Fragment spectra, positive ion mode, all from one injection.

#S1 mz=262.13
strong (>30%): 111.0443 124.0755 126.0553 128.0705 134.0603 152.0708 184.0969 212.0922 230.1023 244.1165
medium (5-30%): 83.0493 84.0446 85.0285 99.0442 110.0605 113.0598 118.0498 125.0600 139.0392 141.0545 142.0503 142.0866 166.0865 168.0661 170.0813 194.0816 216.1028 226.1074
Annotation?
Low-mass fragments fit 141.0545 C7H9O3+, 128.0705 C6H10NO2+, 126.0553 C6H8NO2+, 124.0755 C7H10NO+, 111.0443 C6H7O2+. Observed at 1.1 min.

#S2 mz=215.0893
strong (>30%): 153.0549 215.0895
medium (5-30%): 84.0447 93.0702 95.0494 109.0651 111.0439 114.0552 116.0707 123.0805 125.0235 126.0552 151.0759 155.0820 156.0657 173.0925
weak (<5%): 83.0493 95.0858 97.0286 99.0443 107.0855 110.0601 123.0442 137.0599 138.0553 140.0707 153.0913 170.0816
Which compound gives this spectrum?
Low-mass fragments fit 173.0925 C7H13N2O3+, 156.0657 C7H10NO3+, 155.0820 C7H11N2O2+, 111.0439 C6H7O2+, 84.0447 C4H6NO+. Often a marker: 84.0447 (glutamate or glutamine fragment); isomers are possible. Observed at 1.1 min.

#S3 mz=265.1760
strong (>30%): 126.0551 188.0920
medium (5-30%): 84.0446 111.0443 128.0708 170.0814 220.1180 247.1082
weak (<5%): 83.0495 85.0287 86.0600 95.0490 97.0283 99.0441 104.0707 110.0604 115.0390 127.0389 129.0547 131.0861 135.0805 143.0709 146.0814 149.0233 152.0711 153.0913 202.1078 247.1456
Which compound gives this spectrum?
No confident match or formula. Observed at 1.2 min.

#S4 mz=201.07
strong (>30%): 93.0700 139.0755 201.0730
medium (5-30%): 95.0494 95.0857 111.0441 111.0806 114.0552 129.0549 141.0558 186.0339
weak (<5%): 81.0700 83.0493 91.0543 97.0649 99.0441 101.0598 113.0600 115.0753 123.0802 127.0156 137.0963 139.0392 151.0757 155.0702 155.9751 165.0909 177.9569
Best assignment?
Low-mass fragments fit 111.0806 C7H11O+, 111.0441 C6H7O2+, 95.0857 C7H11+, 95.0494 C6H7O+, 93.0700 C7H9+. Observed at 1.2 min.

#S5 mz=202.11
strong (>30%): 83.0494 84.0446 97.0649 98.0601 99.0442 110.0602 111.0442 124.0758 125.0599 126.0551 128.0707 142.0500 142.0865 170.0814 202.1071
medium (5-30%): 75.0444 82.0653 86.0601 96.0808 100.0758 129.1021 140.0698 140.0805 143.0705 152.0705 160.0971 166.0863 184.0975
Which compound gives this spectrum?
Low-mass fragments fit 96.0808 C6H10N+, 82.0653 C5H8N+. Observed at 1.2 min.

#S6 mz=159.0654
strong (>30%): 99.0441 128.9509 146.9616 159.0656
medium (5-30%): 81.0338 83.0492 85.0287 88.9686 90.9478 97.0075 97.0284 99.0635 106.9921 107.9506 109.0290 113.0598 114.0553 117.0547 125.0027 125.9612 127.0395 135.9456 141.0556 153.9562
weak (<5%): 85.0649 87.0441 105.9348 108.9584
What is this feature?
Low-mass fragments fit 117.0547 C5H9O3+, 113.0598 C6H9O2+, 99.0441 C5H7O2+, 85.0287 C4H5O2+, 81.0338 C5H5O+. Observed at 1.2 min.

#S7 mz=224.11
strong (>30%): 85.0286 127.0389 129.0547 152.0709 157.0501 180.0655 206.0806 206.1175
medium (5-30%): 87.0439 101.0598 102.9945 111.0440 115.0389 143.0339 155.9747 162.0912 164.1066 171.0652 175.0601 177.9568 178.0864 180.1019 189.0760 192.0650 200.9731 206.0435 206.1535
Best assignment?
Low-mass fragments fit 162.0912 C10H12NO+. Observed at 1.2 min.

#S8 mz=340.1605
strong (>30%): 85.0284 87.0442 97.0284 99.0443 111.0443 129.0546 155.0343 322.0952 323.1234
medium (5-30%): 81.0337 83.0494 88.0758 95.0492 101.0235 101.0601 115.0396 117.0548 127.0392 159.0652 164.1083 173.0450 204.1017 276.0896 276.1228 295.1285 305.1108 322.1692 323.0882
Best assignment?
Low-mass fragments fit 129.0546 C6H9O3+, 111.0443 C6H7O2+, 99.0443 C5H7O2+, 87.0442 C4H7O2+, 85.0284 C4H5O2+. Observed at 1.3 min.

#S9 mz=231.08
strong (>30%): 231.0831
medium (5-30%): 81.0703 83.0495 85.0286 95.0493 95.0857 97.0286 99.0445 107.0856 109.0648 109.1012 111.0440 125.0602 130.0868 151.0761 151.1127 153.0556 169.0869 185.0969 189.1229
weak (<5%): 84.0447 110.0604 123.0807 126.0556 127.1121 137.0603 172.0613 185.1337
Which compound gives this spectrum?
Low-mass fragments fit 111.0440 C6H7O2+, 109.1012 C8H13+, 109.0648 C7H9O+, 107.0856 C8H11+, 97.0286 C5H5O2+. Observed at 1.3 min.

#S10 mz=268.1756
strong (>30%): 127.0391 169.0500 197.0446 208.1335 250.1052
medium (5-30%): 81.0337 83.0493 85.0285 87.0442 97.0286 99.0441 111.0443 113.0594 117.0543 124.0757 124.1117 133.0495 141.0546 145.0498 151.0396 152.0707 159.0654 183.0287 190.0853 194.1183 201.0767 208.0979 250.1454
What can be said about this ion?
Unknown. Observed at 1.3 min.

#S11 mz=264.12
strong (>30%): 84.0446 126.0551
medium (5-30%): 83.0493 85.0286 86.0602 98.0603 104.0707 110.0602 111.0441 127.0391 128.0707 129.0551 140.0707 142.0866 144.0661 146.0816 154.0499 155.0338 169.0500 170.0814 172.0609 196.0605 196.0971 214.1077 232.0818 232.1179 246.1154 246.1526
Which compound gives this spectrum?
Low-mass fragments fit 128.0707 C6H10NO2+, 126.0551 C6H8NO2+, 111.0441 C6H7O2+, 84.0446 C4H6NO+, 83.0493 C5H7O+. Often a marker: 84.0446 (glutamate or glutamine fragment); isomers are possible. Observed at 1.3 min.

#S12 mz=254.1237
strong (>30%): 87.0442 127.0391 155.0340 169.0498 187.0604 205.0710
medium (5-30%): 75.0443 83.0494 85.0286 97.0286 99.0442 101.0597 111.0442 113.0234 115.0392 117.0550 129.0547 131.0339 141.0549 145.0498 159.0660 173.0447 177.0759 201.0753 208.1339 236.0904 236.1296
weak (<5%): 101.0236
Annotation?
Low-mass fragments fit 117.0550 C5H9O3+, 101.0597 C5H9O2+, 87.0442 C4H7O2+, 75.0443 C3H7O2+. Observed at 1.3 min.

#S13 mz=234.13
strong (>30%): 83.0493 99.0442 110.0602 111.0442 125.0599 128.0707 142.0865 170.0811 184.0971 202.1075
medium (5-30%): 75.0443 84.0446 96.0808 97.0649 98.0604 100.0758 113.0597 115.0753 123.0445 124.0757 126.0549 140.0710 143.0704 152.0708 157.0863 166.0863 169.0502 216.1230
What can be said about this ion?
Low-mass fragments fit 96.0808 C6H10N+. Observed at 1.3 min.

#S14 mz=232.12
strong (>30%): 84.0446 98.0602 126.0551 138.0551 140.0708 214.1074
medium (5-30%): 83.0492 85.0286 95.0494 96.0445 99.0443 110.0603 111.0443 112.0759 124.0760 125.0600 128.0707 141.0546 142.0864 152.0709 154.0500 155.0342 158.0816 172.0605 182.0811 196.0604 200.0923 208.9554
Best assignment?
Low-mass fragments fit 140.0708 C7H10NO2+, 126.0551 C6H8NO2+, 111.0443 C6H7O2+, 98.0602 C5H8NO+, 84.0446 C4H6NO+. Often a marker: 84.0446 (glutamate or glutamine fragment); isomers are possible. Observed at 1.3 min.

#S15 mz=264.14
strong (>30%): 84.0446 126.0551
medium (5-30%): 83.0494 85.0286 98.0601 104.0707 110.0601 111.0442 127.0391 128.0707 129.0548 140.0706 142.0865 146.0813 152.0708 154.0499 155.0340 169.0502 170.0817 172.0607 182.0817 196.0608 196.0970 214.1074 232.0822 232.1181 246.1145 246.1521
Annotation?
Low-mass fragments fit 110.0601 C6H8NO+, 98.0601 C5H8NO+, 84.0446 C4H6NO+, 83.0494 C5H7O+. Often a marker: 84.0446 (glutamate or glutamine fragment); isomers are possible. Observed at 1.3 min.

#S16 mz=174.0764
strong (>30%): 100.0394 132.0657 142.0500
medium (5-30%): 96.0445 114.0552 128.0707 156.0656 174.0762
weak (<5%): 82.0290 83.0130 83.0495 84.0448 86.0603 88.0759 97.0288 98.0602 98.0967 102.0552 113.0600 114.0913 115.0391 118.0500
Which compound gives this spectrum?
Low-mass fragments fit 142.0500 C6H8NO3+, 132.0657 C5H10NO3+, 114.0552 C5H8NO2+, 100.0394 C4H6NO2+, 96.0445 C5H6NO+. Observed at 1.4 min.

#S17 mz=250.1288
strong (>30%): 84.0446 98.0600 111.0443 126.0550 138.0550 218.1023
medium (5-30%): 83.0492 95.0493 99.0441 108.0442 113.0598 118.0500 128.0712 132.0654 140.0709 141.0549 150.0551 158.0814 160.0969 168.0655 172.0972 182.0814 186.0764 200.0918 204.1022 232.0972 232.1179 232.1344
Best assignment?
Low-mass fragments fit 158.0814 C7H12NO3+, 118.0500 C4H8NO3+, 113.0598 C6H9O2+, 98.0600 C5H8NO+, 84.0446 C4H6NO+. Often a marker: 84.0446 (glutamate or glutamine fragment); isomers are possible. Observed at 1.4 min.

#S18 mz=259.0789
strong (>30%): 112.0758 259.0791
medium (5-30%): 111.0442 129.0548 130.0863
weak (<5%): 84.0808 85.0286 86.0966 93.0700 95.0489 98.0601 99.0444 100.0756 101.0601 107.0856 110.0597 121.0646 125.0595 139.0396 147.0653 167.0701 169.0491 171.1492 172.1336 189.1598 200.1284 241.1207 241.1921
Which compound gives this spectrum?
Low-mass fragments fit 129.0548 C6H9O3+, 112.0758 C6H10NO+. Observed at 1.5 min.

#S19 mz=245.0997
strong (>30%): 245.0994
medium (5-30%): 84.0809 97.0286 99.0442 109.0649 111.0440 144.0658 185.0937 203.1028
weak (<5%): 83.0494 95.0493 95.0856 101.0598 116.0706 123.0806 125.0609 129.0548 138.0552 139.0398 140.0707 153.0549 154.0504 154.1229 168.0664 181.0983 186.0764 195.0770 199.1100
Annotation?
Low-mass fragments fit 116.0706 C5H10NO2+, 109.0649 C7H9O+, 101.0598 C5H9O2+, 95.0493 C6H7O+, 84.0809 C5H10N+. Often a marker: 84.0809 (lysine or pipecolate immonium); isomers are possible. Observed at 1.5 min.

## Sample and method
Source given for the study: environmental samples
Mass spectrometer: Q Exactive
Run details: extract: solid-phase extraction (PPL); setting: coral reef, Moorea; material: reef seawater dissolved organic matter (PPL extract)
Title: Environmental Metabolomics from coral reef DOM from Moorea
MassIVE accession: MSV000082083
